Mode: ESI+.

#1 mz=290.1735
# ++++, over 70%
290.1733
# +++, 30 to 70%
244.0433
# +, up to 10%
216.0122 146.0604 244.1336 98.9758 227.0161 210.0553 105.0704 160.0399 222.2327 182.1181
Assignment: The ion is C15H25NNaO3+. Another ion of the same compound would help confirm this. RT 663 s.

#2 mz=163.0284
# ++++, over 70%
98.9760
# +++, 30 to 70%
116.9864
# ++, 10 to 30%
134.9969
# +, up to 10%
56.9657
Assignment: Reads as inorganic or metal-containing ion. RT 656 s.

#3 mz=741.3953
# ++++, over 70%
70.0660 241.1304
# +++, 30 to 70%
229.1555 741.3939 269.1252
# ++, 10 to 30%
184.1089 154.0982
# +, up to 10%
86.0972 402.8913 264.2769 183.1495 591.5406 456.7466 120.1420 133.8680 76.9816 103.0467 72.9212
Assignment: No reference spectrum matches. Formula: undetermined. Low-mass fragments fit 154.0982 C7H12N3O+, 86.0972 C5H12N+. RT 646 s.

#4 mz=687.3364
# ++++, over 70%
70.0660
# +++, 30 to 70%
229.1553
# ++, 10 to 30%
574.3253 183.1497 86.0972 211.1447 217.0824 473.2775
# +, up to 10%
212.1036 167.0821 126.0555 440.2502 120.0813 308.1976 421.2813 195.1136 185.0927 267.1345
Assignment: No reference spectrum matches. Formula: undetermined. Low-mass fragments fit 167.0821 C8H11N2O2+, 126.0555 C6H8NO2+, 120.0813 C8H10N+, 86.0972 C5H12N+. RT 643 s.

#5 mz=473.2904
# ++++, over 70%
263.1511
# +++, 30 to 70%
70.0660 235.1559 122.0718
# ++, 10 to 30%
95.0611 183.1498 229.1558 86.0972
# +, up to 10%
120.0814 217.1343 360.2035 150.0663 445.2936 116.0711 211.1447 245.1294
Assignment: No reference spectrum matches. Formula: undetermined. Low-mass fragments fit 150.0663 C7H8N3O+, 122.0718 C6H8N3+, 120.0814 C8H10N+, 116.0711 C5H10NO2+, 95.0611 C5H7N2+, 86.0972 C5H12N+. RT 641 s.

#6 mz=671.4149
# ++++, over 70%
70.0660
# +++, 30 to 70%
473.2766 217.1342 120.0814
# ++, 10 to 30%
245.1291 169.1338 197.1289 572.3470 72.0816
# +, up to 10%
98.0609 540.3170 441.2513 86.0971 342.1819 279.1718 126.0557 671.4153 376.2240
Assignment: [M+H]+ of C35H54N6O7; a weak lead is CC(C)CC(NC(=O)C(Cc1ccccc1)NC(=O)C1CCCN1C(=O)C1CCCN1C(=O)C(NC(=O)C(N)C(C)C)C(C)C)C(=O)O or something close to it. Class: Polypeptides. RT 642 s.
Chance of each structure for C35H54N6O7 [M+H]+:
- CC(C)CC(NC(=O)C(Cc1ccccc1)NC(=O)C1CCCN1C(=O)C1CCCN1C(=O)C(NC(=O)C(N)C(C)C)C(C)C)C(=O)O (57%)
- CCC(C)C(NC(=O)C(Cc1ccccc1)NC(=O)C1CCCN1C(=O)C1CCCN1C(=O)C(NC(=O)C(N)C(C)C)C(C)C)C(=O)O (in silico) (4%)
- not listed (39%)
Fragment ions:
- 70.0660 C4H8N+
- 72.0816 C4H10N+
- 86.0971 C5H12N+
- 98.0609 C5H8NO+
- 120.0814 C8H10N+
- 126.0557 C6H8NO2+
- 169.1338 C9H17N2O+
- 197.1289 C10H17N2O2+
- 217.1342 C13H17N2O+
- 245.1291 C14H17N2O2+
- 279.1718 C15H23N2O3+
- 342.1819 C19H24N3O3+
- 376.2240 C20H30N3O4+
- 441.2513 C24H33N4O4+
- 473.2766 C25H37N4O5+
- 572.3470 C30H46N5O6+
- 671.4153 precursor

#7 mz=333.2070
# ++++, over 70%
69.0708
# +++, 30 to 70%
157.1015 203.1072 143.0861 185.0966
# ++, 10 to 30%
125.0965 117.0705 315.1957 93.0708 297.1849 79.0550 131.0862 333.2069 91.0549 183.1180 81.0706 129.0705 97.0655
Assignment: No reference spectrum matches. Formula: undetermined. Neutral losses: H2O to 315.1957. Low-mass fragments fit 157.1015 C12H13+, 143.0861 C11H11+, 131.0862 C10H11+, 129.0705 C10H9+, 125.0965 C8H13O+, 117.0705 C9H9+, 97.0655 C6H9O+, 91.0549 C7H7+, 81.0706 C6H9+. RT 659 s.

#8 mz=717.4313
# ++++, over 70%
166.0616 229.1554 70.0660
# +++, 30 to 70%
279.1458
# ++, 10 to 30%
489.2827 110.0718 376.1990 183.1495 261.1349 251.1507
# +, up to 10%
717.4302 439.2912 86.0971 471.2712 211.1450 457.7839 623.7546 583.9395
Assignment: Ion C35H57N8O8+, likely [M+H]+ of C35H56N8O8; structure open. RT 657 s.
Fragment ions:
- 70.0660 C4H8N+
- 86.0971 C5H12N+
- 110.0718 C5H8N3+
- 166.0616 C7H8N3O2+
- 183.1495 C10H19N2O+
- 211.1450 C11H19N2O2+
- 229.1554 C11H21N2O3+
- 471.2712 C23H39N2O8+
- 489.2827 C24H37N6O5+
- 717.4302 precursor

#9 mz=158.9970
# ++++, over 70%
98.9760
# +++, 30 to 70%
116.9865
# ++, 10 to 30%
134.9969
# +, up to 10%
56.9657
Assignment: Reads as inorganic or metal-containing ion. RT 645 s.

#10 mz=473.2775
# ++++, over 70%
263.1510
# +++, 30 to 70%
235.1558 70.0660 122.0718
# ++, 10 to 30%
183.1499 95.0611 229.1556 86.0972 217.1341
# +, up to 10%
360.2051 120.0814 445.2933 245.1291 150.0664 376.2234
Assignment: Ion C25H37N4O5+, likely [M+H]+ of C25H36N4O5; structure open. Class: Polypeptides. RT 645 s.
Chance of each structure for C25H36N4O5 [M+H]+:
- CCC(C)C(NC(=O)C1CCCN1C(=O)C(Cc1ccccc1)NC(=O)C1CCCN1)C(=O)O (in silico) (10%)
- CC(C)CC(NC(=O)C1CCCN1C(=O)C(Cc1ccccc1)NC(=O)C1CCCN1)C(=O)O (in silico) (3%)
- not listed (87%)
Fragment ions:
- 70.0660 C4H8N+
- 86.0972 C5H12N+
- 95.0611 C5H7N2+
- 120.0814 C8H10N+
- 122.0718 C6H8N3+
- 150.0664 C7H8N3O+
- 183.1499 C10H19N2O+
- 217.1341 C13H17N2O+
- 229.1556 C11H21N2O3+
- 245.1291 C14H17N2O2+
- 263.1510 C13H19N4O2+
- 376.2234 C20H30N3O4+

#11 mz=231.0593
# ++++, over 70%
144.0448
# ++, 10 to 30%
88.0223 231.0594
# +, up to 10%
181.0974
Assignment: [M+H]+ of C12H10N2OS; best candidate, uncertain: 3-(4,5-dihydro-1,3-thiazole-2-carbonyl)-1H-indole, O=C(C1=NCCS1)c1c[nH]c2ccccc12. RT 657 s.
Chance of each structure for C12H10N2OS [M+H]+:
- 3-(4,5-dihydro-1,3-thiazole-2-carbonyl)-1H-indole, O=C(C1=NCCS1)c1c[nH]c2ccccc12 (55%)
- not listed (45%)
Fragment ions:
- 88.0223 C3H6NS+
- 144.0448 C9H6NO+
- 231.0594 precursor

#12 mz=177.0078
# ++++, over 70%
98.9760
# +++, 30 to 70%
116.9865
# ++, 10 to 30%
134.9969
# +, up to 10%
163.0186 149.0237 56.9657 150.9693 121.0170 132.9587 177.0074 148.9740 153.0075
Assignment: Likely calcium adduct ion: CaC4H9O5+. RT 660 s.

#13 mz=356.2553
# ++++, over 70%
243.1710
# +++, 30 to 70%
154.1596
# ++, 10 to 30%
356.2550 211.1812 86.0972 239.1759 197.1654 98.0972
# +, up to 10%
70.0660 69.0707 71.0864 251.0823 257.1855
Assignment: Ion C18H34N3O4+, likely [M+H]+ of C18H33N3O4; structure open. RT 657 s.
Fragment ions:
- 70.0660 C4H8N+
- 86.0972 C5H12N+
- 98.0972 C6H12N+
- 154.1596 C10H20N+
- 197.1654 C11H21N2O+
- 211.1812 C12H23N2O+
- 239.1759 C13H23N2O2+
- 243.1710 C12H23N2O3+
- 356.2550 precursor

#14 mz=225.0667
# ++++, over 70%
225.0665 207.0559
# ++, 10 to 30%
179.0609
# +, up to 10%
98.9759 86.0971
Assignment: Likely phenazine-1-carboxylic acid, O=C(O)c1cccc2nc3ccccc3nc12 (C13H8N2O2, [M+H]+). RT 655 s.
Chance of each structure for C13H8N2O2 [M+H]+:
- phenazine-1-carboxylic acid, O=C(O)c1cccc2nc3ccccc3nc12 (72%)
- benzo[c]cinnoline-4-carboxylic acid, O=C(O)c1cccc2c1nnc1ccccc12 (5%)
- benzo[b][1,8]naphthyridine-9-carboxylic acid, O=C(O)c1cccc2cc3cccnc3nc12 (4%)
- benzo[b][1,5]naphthyridine-6-carboxylic acid, O=C(O)c1cccc2cc3ncccc3nc12 (4%)
- not listed (15%)
Fragment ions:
- 179.0609 C12H7N2+
- 207.0559 C13H7N2O+
- 225.0665 precursor

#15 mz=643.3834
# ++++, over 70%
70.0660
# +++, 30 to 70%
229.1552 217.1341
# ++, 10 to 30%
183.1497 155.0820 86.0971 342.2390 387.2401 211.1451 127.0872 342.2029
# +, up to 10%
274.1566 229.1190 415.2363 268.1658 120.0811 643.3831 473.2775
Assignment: [M+H]+ of C33H50N6O7; a weak lead is CCC(C)C(NC(=O)C1CCCN1C(=O)C(Cc1ccccc1)NC(=O)C1CCCN1C(=O)CN)C(=O)NC(CC(C)C)C(=O)O or something close to it. Class: Polypeptides. RT 647 s.
Chance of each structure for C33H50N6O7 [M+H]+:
- CCC(C)C(NC(=O)C1CCCN1C(=O)C(Cc1ccccc1)NC(=O)C1CCCN1C(=O)CN)C(=O)NC(CC(C)C)C(=O)O (16%)
- CCC(C)C(NC(=O)C(NC(=O)C1CCCN1C(=O)C(Cc1ccccc1)NC(=O)C1CCCN1C(=O)CN)C(C)CC)C(=O)O (12%)
- not listed (72%)
Fragment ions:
- 70.0660 C4H8N+
- 86.0971 C5H12N+
- 120.0811 C8H10N+
- 127.0872 C6H11N2O+
- 155.0820 C7H11N2O2+
- 183.1497 C10H19N2O+
- 211.1451 C11H19N2O2+
- 217.1341 C13H17N2O+
- 229.1190 C10H17N2O4+
- 229.1552 C11H21N2O3+
- 268.1658 C13H22N3O3+
- 274.1566 C15H20N3O2+
- 342.2029 C16H28N3O5+
- 415.2363 C22H31N4O4+
- 643.3831 precursor

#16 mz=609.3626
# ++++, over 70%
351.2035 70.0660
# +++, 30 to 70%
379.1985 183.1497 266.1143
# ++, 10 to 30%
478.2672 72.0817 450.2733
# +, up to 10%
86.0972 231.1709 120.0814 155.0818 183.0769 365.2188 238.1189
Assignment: Ion C29H49N6O8+, likely [M+H]+ of C29H48N6O8; structure open. RT 643 s.
Fragment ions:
- 70.0660 C4H8N+
- 72.0817 C4H10N+
- 86.0972 C5H12N+
- 183.1497 C10H19N2O+
- 266.1143 C12H16N3O4+
- 379.1985 C18H27N4O5+
- 450.2733 C22H36N5O5+
- 478.2672 C23H36N5O6+

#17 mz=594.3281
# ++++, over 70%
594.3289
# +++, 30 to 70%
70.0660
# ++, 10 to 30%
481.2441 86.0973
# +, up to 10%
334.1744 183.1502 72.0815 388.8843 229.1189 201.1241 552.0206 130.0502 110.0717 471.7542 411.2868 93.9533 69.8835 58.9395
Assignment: Ion C27H44N7O8+, likely [M+H]+ of C27H43N7O8; structure open. This scan alone may not settle the call. RT 649 s.
Chance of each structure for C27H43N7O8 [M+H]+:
- CCC(C)C(NC(=O)C1CCCN1C(=O)CNC(=O)C1CCCN1)C(=O)N1CCCC1C(=O)NC(CC(N)=O)C(=O)O (47%)
- not listed (53%)
Fragment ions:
- 70.0660 C4H8N+
- 72.0815 C4H10N+
- 86.0973 C5H12N+
- 110.0717 C5H8N3+
- 130.0502 C5H8NO3+
- 183.1502 C10H19N2O+
- 201.1241 C9H17N2O3+
- 229.1189 C10H17N2O4+
- 411.2868 C22H39N2O5+
- 594.3289 precursor

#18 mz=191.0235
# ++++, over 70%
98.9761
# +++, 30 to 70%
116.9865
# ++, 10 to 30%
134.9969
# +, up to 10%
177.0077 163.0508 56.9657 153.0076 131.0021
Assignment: Likely calcium adduct ion: CaC5H11O5+. RT 652 s.

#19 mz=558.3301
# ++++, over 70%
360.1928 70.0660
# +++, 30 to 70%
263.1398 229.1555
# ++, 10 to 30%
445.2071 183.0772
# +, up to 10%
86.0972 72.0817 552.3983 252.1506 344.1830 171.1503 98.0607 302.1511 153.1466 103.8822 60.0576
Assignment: [M+H]+ of C29H43N5O6; a weak lead is CC(C)C(N)C(=O)NC(C(=O)N1CCCC1C(=O)N1CCCC1C(=O)NC(Cc1ccccc1)C(=O)O)C(C)C or something close to it. Class: Polypeptides. RT 662 s.
Chance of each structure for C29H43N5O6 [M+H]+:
- CC(C)C(N)C(=O)NC(C(=O)N1CCCC1C(=O)N1CCCC1C(=O)NC(Cc1ccccc1)C(=O)O)C(C)C (63%)
- not listed (37%)
Fragment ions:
- 70.0660 C4H8N+
- 72.0817 C4H10N+
- 86.0972 C5H12N+
- 183.0772 C8H11N2O3+
- 229.1555 C11H21N2O3+
- 263.1398 C14H19N2O3+
- 360.1928 C19H26N3O4+

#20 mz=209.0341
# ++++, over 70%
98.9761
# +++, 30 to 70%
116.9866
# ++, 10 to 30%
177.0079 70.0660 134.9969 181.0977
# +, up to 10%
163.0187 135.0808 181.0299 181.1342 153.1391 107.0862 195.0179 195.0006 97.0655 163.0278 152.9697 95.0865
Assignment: Likely calcium adduct ion: CaC6H12NO3Na+. RT 664 s.

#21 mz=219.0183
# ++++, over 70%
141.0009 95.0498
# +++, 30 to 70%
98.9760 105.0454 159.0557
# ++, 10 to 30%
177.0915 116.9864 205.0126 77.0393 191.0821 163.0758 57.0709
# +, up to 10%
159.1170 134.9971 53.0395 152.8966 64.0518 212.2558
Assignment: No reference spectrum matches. Formula: undetermined. Low-mass fragments fit 105.0454 C6H5N2+. RT 657 s.

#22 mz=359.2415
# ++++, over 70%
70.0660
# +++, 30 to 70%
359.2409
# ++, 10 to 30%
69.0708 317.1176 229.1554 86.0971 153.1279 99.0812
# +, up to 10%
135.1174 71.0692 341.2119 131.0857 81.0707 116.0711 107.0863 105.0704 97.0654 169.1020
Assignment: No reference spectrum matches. Formula: undetermined. Low-mass fragments fit 169.1020 C13H13+, 153.1279 C10H17O+, 135.1174 C10H15+, 131.0857 C10H11+, 116.0711 C5H10NO2+, 107.0863 C8H11+, 105.0704 C8H9+, 99.0812 C6H11O+, 97.0654 C6H9O+, 86.0971 C5H12N+. RT 649 s.

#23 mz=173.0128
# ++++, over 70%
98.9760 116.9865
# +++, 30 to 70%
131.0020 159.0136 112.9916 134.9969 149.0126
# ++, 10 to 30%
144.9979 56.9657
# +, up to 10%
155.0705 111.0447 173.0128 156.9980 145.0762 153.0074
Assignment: Likely calcium adduct ion: CaC5H9O4+. RT 658 s.

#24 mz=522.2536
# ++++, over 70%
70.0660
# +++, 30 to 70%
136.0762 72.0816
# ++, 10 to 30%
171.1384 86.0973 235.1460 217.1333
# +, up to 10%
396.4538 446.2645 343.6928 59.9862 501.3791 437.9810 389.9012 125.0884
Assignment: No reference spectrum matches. Formula: undetermined. Low-mass fragments fit 171.1384 C10H19O2+, 136.0762 C8H10NO+. RT 661 s.

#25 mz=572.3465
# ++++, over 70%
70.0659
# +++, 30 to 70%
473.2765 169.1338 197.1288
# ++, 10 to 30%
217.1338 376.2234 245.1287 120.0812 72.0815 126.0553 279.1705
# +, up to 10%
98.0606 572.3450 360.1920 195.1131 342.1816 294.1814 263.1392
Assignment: [M+H]+ of C30H45N5O6; a weak lead is CC(C)CC(NC(=O)C(Cc1ccccc1)NC(=O)C1CCCN1C(=O)C1CCCN1C(=O)C(N)C(C)C)C(=O)O or something close to it. Class: Polypeptides. RT 648 s.
Chance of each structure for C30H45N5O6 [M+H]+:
- CC(C)CC(NC(=O)C(Cc1ccccc1)NC(=O)C1CCCN1C(=O)C1CCCN1C(=O)C(N)C(C)C)C(=O)O (52%)
- not listed (48%)
Fragment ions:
- 70.0659 C4H8N+
- 72.0815 C4H10N+
- 98.0606 C5H8NO+
- 120.0812 C8H10N+
- 126.0553 C6H8NO2+
- 169.1338 C9H17N2O+
- 195.1131 C10H15N2O2+
- 197.1288 C10H17N2O2+
- 217.1338 C13H17N2O+
- 245.1287 C14H17N2O2+
- 279.1705 C15H23N2O3+
- 376.2234 C20H30N3O4+
- 473.2765 C25H37N4O5+
- 572.3450 precursor

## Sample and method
Sample origin: Bacillus amyloliquefaciens
Mass spectrometer: Q Exactive
Preparation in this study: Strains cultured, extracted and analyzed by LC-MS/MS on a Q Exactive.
Strain: GZYCT-4
Data set: Tiny Earth JGI strains Batch 1
Tags: Tiny Earth, JGI, Antibiotic Discovery
